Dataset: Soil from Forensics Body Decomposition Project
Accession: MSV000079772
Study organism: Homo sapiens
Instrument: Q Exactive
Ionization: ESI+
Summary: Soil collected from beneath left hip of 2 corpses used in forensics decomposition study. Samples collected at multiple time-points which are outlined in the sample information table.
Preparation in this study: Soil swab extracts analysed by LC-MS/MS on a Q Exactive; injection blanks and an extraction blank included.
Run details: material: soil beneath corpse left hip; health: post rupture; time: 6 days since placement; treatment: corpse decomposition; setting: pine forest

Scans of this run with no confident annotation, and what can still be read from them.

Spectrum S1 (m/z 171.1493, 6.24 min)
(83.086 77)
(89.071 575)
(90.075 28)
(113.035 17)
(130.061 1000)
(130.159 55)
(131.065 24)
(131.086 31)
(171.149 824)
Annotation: Ion C9H19N2O+, likely [M+H]+ of C9H18N2O; structure open.

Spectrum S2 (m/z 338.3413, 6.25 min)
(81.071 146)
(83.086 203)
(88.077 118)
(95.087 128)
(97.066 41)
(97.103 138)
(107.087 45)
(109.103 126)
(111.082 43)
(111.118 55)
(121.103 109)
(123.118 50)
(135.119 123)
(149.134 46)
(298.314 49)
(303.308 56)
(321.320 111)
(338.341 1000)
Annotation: Composition C22H44NO+; not identified further. A better scan would help confirm this.

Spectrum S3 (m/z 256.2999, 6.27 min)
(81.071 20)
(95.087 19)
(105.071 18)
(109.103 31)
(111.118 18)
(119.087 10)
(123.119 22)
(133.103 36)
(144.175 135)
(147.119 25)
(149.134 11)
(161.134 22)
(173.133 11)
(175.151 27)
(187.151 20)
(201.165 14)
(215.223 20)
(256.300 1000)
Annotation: Composition C17H38N+; not identified further. A better scan would help confirm this.

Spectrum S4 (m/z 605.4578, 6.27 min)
(81.070 313) C6H9+
(95.086 368) C7H11+
(107.086 334) C8H11+
(109.101 398) C8H13+
(121.101 321) C9H13+
(123.117 390) C9H15+
(133.101 361) C10H13+
(135.117 381) C10H15+
(147.117 465) C11H15+
(149.133 535) C11H17+
(161.133 319) C12H17+
(173.135 338)
(193.125 360)
(269.231 332)
(477.372 366) C33H49O2+
(559.451 1000) C39H59O2+
(560.455 532)
(605.454 457) C40H61O4+ precursor
Annotation: Best ion formula, uncertain: C40H61O4+.

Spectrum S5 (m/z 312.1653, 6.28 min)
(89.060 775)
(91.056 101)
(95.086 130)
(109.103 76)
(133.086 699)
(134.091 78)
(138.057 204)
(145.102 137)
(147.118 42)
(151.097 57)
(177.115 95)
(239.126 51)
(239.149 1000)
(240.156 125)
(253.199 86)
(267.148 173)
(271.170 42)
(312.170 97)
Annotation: Ranked ion formulas (unconfirmed): C12H26NO8+ (55% of fragment height). Top candidate: [M+NH4]+ of C12H22O8. Assuming C12H26NO8+: fragments: 239.149 C10H23O6+, 151.097 C6H15O4+, 147.118 C11H15+, 145.102 C11H13+, 133.086 C6H13O3+, 95.086 C7H11+, 89.060 C4H9O2+.

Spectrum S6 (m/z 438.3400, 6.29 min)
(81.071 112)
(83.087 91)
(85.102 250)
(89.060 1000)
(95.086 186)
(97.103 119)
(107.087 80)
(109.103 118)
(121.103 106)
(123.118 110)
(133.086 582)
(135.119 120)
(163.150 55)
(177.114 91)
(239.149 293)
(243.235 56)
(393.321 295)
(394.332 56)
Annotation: Precursor loses CH3NO to 393.321. Small ions: 107.087 C8H11+, 95.086 C7H11+, 89.060 C4H9O2+, 85.102 C6H13+, 83.087 C6H11+. Commonly read as 89.060 (polyethylene glycol unit), though other structures fit. Ranked ion formulas (unconfirmed): C22H48NO7+ (65% of fragment height).

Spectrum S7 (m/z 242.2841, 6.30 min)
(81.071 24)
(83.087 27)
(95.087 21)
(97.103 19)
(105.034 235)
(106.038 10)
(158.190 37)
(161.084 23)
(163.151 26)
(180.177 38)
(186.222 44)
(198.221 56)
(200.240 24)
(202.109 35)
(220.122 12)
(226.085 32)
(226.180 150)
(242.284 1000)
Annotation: Best ion formula, uncertain: C16H36N+. The call may need more than this one scan.

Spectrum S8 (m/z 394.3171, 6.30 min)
(81.070 302) C6H9+
(83.087 286)
(85.102 305) C6H13+
(89.060 1000) C4H9O2+
(95.087 323)
(97.102 188) C7H13+
(107.087 155)
(109.101 238) C8H13+
(123.117 194) C9H15+
(133.086 477) C6H13O3+
(133.103 150)
(145.102 240) C11H13+
(159.117 235) C12H15+
(177.115 149) C11H15NO+•
(195.123 648) C8H19O5+
(251.183 408)
(349.295 482) C19H41O5+
(354.373 649)
Annotation: Ion C20H44NO6+, likely [M+NH4]+ of C20H40O6; structure open. A better scan would help confirm this.

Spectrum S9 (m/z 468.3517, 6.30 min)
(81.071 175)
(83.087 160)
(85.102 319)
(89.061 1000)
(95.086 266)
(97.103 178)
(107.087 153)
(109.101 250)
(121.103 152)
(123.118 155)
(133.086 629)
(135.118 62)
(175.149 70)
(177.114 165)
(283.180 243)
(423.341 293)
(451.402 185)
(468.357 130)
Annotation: Small ions: 135.118 C10H15+, 109.101 C8H13+, 95.086 C7H11+, 85.102 C6H13+.

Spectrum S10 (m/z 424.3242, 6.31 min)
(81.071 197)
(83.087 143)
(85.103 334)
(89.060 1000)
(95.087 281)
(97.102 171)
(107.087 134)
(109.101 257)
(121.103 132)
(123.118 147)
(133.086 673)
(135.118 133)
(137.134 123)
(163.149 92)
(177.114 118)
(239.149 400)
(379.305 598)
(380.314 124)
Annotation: Precursor loses CH3NO to 379.305. Small ions: 163.149 C12H19+, 135.118 C10H15+, 109.101 C8H13+, 97.102 C7H13+, 89.060 C4H9O2+. Commonly read as 89.060 (polyethylene glycol unit), though other structures fit. Ranked ion formulas (unconfirmed): C21H46NO7+ (55% of fragment height).

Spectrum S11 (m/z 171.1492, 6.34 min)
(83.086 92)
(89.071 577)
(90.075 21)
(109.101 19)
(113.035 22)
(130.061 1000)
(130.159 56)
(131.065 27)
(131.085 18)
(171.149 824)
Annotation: Ion C9H19N2O+, likely [M+H]+ of C9H18N2O; structure open.

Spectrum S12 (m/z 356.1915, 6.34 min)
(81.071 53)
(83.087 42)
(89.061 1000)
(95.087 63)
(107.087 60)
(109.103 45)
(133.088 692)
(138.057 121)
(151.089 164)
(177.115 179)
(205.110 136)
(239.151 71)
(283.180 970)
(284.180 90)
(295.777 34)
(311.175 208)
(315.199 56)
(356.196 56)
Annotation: Best ion formula, uncertain: C14H30NO9+. The call may need more than this one scan. Some main peaks are unassigned, so the spectrum may be mixed.

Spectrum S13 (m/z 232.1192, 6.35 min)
(83.061 406) C4H7N2+
(84.065 16)
(95.087 11)
(107.061 109) C6H7N2+
(124.088 14)
(133.102 11)
(148.087 197) C8H10N3+
(149.093 10)
(150.066 1000) C7H8N3O+
(151.070 85)
(174.130 44)
(175.100 16)
(188.092 84)
(190.098 12)
(191.095 19)
(192.090 12)
Annotation: Ion C11H14N5O+, likely [M+H]+ of C11H13N5O; structure open.

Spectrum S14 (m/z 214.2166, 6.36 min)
(81.071 15)
(85.066 12) C5H9O+
(85.102 11) C6H13+
(86.061 10)
(88.077 13) C4H10NO+
(93.071 12)
(95.087 66)
(99.082 15)
(130.062 34)
(130.123 199) C7H16NO+
(131.128 15)
(133.102 11)
(161.134 15)
(172.074 16)
(173.084 14)
(179.145 10)
(198.151 10)
(214.216 1000) C13H28NO+ precursor
Annotation: Ion C13H28NO+, likely [M+H]+ of C13H27NO; structure open.

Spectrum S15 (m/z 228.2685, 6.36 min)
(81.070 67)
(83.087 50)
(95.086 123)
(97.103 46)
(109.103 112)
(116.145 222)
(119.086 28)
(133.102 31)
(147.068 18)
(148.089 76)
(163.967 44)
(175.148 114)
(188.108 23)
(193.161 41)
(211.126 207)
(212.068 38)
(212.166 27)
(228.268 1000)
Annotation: Composition C15H34N+; not identified further.
